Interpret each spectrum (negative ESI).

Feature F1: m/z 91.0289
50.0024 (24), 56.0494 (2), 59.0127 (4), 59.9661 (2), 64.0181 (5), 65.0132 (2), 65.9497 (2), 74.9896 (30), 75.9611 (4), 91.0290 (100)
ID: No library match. Formula: undetermined. Low-mass fragments fit 64.0181 C4H2N-. The spectrum may be mixed. It comes off at 404 s. Collision energy 35.

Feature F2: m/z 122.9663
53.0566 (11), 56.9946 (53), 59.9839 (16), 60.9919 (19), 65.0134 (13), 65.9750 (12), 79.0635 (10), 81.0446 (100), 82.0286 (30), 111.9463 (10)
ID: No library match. Formula: undetermined. It comes off at 405 s. Collision energy 35.

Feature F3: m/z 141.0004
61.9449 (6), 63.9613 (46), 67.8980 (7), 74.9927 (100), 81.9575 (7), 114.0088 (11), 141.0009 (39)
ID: Likely inorganic or metal-containing ion. A better scan would help confirm this. It comes off at 406 s. Collision energy 35.

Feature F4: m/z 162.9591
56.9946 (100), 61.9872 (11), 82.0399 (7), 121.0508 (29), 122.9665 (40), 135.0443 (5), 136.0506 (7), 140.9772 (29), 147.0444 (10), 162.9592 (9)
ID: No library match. Formula: undetermined. It comes off at 406 s. Collision energy 35.

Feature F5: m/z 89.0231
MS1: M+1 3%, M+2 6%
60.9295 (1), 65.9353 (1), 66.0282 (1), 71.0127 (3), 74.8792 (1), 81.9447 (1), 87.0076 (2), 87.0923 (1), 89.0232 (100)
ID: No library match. Formula: undetermined. Precursor loses H2O to 71.0127. Low-mass fragments fit 87.0076 C3H3O3-, 71.0127 C3H3O2-. It comes off at 407 s. Collision energy 35.

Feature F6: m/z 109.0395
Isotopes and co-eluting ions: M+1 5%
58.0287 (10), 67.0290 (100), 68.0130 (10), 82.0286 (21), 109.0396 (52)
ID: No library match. Formula: undetermined. Precursor loses HCN to 82.0286, C2H2O to 67.0290. Low-mass fragments fit 82.0286 C4H4NO-, 68.0130 C3H2NO-, 67.0290 C3H3N2-. It comes off at 409 s. Collision energy 35.

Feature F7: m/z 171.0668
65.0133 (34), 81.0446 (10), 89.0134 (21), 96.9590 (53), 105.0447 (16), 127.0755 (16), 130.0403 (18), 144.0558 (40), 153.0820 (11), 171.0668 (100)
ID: Best ion formula, uncertain: C9H7N4-. The call may need more than this one scan. The spectrum may be mixed. It comes off at 409 s. Collision energy 35.
Possible structures for C9H8N4 [M-H]- (probability): 2-(2-phenylhydrazinyl)propanedinitrile, N#CC(C#N)NNc1ccccc1, p=0.11 | CC(CC(C#N)C#N)C(C#N)C#N (in silico), p=0.04 | 2-ethylpropane-1,1,3,3-tetracarbonitrile, CCC(C(C#N)C#N)C(C#N)C#N, p=0.03 | something else, p=0.82
Peaks: m/z 171.0668 C9H7N4- precursor | m/z 144.0558 C8H6N3- loss of HCN | m/z 130.0403 C7H4N3- loss of C2H3N | m/z 105.0447 C6H5N2- loss of C3H2N2 | m/z 65.0133 C3HN2-

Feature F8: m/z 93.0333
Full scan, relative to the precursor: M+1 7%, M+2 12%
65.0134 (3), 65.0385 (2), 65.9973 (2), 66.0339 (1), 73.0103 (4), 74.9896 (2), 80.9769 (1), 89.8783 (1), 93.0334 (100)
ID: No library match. Formula: undetermined. Precursor loses CO to 65.0385. Low-mass fragments fit 65.0385 C5H5-. It comes off at 412 s. Collision energy 35.

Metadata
Instrument: Q Exactive
Run details: treatment: 13C7,15N-labelled homarine; setting: Puget Sound seawater, 8 m depth, summer; material: marine particulate matter on filter; method: HILIC negative mode DDA; latitude and longitude as deposited: 48.15 N, 123.01 W; dose: 90 nM; time: 6 hours
Study: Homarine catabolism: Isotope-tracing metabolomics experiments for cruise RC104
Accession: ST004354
